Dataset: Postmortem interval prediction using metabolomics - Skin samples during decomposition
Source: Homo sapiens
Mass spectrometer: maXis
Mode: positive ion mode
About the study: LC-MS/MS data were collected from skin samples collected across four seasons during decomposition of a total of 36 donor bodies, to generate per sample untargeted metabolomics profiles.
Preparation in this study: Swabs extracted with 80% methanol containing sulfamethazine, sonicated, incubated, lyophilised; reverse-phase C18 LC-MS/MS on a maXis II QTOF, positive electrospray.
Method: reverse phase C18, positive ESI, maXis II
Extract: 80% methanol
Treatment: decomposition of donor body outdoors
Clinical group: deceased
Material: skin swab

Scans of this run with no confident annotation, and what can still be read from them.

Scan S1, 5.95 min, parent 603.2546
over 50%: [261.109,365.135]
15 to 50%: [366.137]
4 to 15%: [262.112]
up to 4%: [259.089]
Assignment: Candidate ion formulas, none certain: C27H43N2O11S+ 0.09.

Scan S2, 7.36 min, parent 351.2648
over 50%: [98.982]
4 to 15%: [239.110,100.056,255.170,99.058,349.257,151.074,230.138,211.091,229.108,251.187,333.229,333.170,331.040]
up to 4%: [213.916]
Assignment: C18H40O4P+; most likely C18H39O4P as [M+H]+. No structure assigned. This scan alone may not settle the call. Estimated probability 0.91.

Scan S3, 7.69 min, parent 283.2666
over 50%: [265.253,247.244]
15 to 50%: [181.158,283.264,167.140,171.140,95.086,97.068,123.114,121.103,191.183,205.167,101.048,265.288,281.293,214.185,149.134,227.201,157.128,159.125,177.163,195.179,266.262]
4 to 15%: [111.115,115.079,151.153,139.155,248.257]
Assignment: Fragments with one fitting formula: 171.140 C10H19O2+, 95.086 C7H11+.

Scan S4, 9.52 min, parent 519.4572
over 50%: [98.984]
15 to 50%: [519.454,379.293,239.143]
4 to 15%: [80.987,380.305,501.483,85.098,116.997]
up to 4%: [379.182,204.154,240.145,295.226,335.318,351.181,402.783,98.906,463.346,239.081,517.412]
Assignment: Tentative composition C30H64O4P+. This scan alone may not settle the call. Estimated probability 0.72.
Possible structures for C30H63O4P [M+H]+ (probability): 0.10 tris-decyl phosphate, CCCCCCCCCCOP(=O)(OCCCCCCCCCC)OCCCCCCCCCC; 0.07 tris(3,7-dimethyloctyl) phosphate, CC(C)CCCC(C)CCOP(=O)(OCCC(C)CCCC(C)C)OCCC(C)CCCC(C)C; 0.83 other
